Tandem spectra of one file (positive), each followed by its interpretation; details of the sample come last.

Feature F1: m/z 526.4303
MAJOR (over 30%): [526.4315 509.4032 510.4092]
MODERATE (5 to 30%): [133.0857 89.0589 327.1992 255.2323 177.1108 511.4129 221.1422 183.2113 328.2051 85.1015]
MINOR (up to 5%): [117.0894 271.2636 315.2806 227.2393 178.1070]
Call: Losses from the precursor: NH3 to 509.4032. C27H60NO8+; most likely C27H56O8 as [M+NH4]+. No structure assigned. Retention 6.7 min.
Possible structures for C27H56O8 [M+NH4]+ (probability): CCCCCCCCCCCCCOCCOCCOCCOCCOCCOCCOCCO (23%) | CC(C)CCCCCCCCCCOCCOCCOCCOCCOCCOCCOCCO (16%) | something else (61%)

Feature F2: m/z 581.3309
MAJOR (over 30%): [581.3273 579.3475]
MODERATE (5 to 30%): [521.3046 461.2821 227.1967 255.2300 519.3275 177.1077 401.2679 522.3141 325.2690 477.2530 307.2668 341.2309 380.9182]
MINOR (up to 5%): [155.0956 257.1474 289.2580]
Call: Losses from the precursor: C6H12O6 to 401.2679. Tentative composition C31H49O10+. A better scan would help confirm this. Retention 6.7 min.

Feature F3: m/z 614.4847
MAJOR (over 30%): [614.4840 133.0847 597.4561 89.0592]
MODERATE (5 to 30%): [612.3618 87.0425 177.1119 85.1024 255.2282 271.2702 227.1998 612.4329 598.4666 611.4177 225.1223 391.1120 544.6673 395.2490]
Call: Losses from the precursor: NH3 to 597.4561. C31H68NO10+; most likely C31H64O10 as [M+NH4]+. No structure assigned. Retention 6.7 min.

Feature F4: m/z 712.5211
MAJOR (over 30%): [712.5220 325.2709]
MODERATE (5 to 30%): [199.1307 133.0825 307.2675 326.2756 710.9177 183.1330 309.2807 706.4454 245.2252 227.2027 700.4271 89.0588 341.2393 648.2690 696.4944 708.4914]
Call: Tentative composition C36H74NO12+. A better scan would help confirm this. Retention 6.7 min.

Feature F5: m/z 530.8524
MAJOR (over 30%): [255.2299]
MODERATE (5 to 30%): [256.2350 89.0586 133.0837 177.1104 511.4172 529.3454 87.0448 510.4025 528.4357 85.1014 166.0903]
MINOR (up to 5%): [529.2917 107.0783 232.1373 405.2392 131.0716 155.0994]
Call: Small ions: 89.0586 C4H9O2+, 87.0448 C4H7O2+, 85.1014 C6H13+. Formula: undetermined. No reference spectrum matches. Retention 6.7 min.

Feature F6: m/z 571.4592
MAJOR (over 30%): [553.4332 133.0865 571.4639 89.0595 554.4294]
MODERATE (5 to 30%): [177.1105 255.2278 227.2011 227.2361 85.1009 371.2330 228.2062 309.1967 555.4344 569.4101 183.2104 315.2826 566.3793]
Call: Losses from the precursor: NH3 to 554.4294. Small ions: 133.0865 C6H13O3+, 89.0595 C4H9O2+, 85.1009 C6H13+. Commonly read as 133.0865 (polyethylene glycol unit), 89.0595 (polyethylene glycol unit), though other structures fit. Formula: undetermined. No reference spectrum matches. Retention 6.7 min.

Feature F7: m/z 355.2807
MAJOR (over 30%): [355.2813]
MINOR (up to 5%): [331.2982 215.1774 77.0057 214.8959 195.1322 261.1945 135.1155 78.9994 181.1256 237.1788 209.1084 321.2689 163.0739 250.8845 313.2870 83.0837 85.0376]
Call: Tentative composition C19H40NaO4+. Another ion of the same compound would help confirm this. Retention 6.7 min.

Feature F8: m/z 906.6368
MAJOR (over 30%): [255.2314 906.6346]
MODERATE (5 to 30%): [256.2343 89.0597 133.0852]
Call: Likely CCCCCCCCCCCCCC(=O)OCCOCCOCCOCCOCCOCCOCCOCCOCCOCCOCCOCCOCCOCCOCCO or a close isomer (C44H88O17, [M+NH4]+). Retention 6.8 min.
Possible structures for C44H88O17 [M+NH4]+ (probability): CCCCCCCCCCCCCC(=O)OCCOCCOCCOCCOCCOCCOCCOCCOCCOCCOCCOCCOCCOCCOCCO (78%) | something else (22%)

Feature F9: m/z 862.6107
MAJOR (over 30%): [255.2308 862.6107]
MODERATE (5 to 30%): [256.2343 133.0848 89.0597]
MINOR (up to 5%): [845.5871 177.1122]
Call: Likely CCCCCCCCCCCCCC(=O)OCCOCCOCCOCCOCCOCCOCCOCCOCCOCCOCCOCCOCCOCCO or a close isomer (C42H84O16, [M+NH4]+). Retention 6.8 min.
Possible structures for C42H84O16 [M+NH4]+ (probability): CCCCCCCCCCCCCC(=O)OCCOCCOCCOCCOCCOCCOCCOCCOCCOCCOCCOCCOCCOCCO (78%) | something else (22%)

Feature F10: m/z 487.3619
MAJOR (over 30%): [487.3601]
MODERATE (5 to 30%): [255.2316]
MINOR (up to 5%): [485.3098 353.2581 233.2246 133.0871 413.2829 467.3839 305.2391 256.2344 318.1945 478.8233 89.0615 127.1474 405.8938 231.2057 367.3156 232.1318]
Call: Tentative composition C25H52NaO7+. Another ion of the same compound would help confirm this. Retention 6.7 min.

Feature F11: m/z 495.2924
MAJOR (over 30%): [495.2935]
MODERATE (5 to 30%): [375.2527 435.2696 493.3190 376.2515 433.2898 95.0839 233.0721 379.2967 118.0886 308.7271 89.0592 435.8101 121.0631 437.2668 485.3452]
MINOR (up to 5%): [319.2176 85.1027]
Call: Losses from the precursor: C2H4O2 to 435.2696. Tentative composition C25H44NaO8+. Retention 6.7 min.

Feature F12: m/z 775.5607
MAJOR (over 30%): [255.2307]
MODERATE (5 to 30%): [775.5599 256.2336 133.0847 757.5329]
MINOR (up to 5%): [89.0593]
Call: Tentative composition C39H81O14+. What was isolated is the M+2 isotope of that ion. Retention 6.8 min.

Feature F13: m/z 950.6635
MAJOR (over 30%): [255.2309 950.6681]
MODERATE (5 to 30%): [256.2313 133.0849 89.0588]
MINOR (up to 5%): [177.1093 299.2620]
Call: Likely CCCCCCCCCCCCCC(=O)OCCOCCOCCOCCOCCOCCOCCOCCOCCOCCOCCOCCOCCOCCOCCOCCO or a close isomer (C46H92O18, [M+NH4]+). Retention 6.8 min.
Possible structures for C46H92O18 [M+NH4]+ (probability): CCCCCCCCCCCCCC(=O)OCCOCCOCCOCCOCCOCCOCCOCCOCCOCCOCCOCCOCCOCCOCCOCCO (72%) | something else (28%)

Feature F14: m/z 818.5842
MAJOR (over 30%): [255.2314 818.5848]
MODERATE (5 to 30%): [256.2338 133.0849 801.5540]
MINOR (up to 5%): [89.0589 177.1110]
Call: Likely CCCCCCCCCCCCCC(=O)OCCOCCOCCOCCOCCOCCOCCOCCOCCOCCOCCOCCOCCO or a close isomer (C40H80O15, [M+NH4]+). Retention 6.8 min.
Possible structures for C40H80O15 [M+NH4]+ (probability): CCCCCCCCCCCCCC(=O)OCCOCCOCCOCCOCCOCCOCCOCCOCCOCCOCCOCCOCCO (78%) | something else (22%)

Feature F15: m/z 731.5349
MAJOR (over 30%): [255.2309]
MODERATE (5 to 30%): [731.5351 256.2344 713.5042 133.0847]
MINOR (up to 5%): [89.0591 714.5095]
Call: Candidate ion formulas, none certain: C46H71N2O5+ 0.16. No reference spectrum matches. Retention 6.8 min.

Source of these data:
Source: Homo sapiens
Acquired on: maXis impact HD
Method: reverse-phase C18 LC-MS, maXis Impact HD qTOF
Material: stool (fecal swab)
Extract: 90% ethanol-water
Study: American Gut Phase 1 - Metabolomics
